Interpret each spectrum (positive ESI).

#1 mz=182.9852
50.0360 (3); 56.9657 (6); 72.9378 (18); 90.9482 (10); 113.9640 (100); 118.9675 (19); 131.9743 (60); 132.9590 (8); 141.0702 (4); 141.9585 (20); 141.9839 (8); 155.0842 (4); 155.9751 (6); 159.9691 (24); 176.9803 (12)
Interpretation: Reads as inorganic or metal-containing ion. Retention 4.4 min.

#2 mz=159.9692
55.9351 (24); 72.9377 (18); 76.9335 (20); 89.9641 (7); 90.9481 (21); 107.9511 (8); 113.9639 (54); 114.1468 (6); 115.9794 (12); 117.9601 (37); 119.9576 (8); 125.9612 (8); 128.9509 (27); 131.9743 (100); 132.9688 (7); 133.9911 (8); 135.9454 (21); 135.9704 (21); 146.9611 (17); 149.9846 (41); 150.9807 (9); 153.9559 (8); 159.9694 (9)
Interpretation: Reads as inorganic or metal-containing ion. Retention 4.3 min.

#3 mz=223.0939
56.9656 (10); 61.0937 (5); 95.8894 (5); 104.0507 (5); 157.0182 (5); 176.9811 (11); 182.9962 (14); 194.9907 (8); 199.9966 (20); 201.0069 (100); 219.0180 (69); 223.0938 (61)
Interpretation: Ion formula probably C10H16NaO4+. This spectrum alone may not be enough to confirm it. Much of the strong signal is not assigned to this ion. Retention 4.4 min.

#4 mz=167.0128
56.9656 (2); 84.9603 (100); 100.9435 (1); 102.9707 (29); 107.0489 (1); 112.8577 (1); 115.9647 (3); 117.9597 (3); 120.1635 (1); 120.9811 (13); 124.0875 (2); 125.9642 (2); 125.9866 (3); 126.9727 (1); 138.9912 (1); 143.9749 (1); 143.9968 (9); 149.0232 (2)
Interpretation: Reads as inorganic or metal-containing ion. Retention 4.4 min.

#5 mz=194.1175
56.9656 (2); 58.0659 (24) "C3H8N+"; 64.9779 (1); 71.9074 (2); 84.9602 (6); 93.0702 (2); 111.9686 (5); 119.0860 (2); 129.9791 (4); 130.9662 (2); 135.0441 (64) "C8H7O2+"; 136.0477 (2); 141.9698 (2); 148.9769 (3); 188.9249 (3); 194.1176 (100) "C11H16NO2+ precursor"
Interpretation: Composition C11H16NO2+; not identified further. A better scan would help confirm this. Retention 4.3 min.
Chance of each structure for C11H16NO2 [M]+: (4-carboxyphenyl)methyl-trimethylazanium, C[N+](C)(C)Cc1ccc(C(=O)O)cc1: 0.47; (3-carboxyphenyl)methyl-trimethylazanium, C[N+](C)(C)Cc1cccc(C(=O)O)c1: 0.04; none of these: 0.49

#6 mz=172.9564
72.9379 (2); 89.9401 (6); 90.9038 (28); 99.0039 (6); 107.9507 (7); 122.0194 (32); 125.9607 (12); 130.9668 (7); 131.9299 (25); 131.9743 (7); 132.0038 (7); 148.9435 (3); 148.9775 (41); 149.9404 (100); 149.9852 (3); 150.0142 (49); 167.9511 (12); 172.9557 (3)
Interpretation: Reads as inorganic or metal-containing ion. Retention 4.5 min.

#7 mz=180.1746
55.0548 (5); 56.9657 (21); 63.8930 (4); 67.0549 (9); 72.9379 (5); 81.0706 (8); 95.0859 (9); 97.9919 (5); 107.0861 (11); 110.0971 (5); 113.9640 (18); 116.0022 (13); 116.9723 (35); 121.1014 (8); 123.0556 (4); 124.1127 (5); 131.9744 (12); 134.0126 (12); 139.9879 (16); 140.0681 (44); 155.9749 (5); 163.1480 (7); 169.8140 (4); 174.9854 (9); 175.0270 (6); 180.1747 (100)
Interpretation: Composition C12H22N+; not identified further. A better scan would help confirm this. Much of the strong signal is not assigned to this ion. Retention 4.4 min.

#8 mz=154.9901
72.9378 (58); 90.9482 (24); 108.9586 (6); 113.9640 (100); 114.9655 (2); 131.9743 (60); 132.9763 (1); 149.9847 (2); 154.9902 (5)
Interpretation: Reads as inorganic or metal-containing ion. Retention 4.4 min.

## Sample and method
Species: Rattus norvegicus
Acquired on: Q Exactive
Study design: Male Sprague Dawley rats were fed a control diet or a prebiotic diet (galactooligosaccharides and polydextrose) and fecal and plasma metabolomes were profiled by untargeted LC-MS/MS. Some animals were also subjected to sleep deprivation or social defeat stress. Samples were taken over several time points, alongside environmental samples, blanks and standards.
Strain: Sprague Dawley
Sleep: ad libitum
Method: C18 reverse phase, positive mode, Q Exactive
Time: time point 4
Latitude and longitude as deposited: 42.06 N, 87.67 W
Treatment: prebiotic diet (GOS and polydextrose)
Extract: methanol-water methanol-water (4:1)
Material: blood plasma
Data set: ONR Primary - Stool and Plasma
Keywords: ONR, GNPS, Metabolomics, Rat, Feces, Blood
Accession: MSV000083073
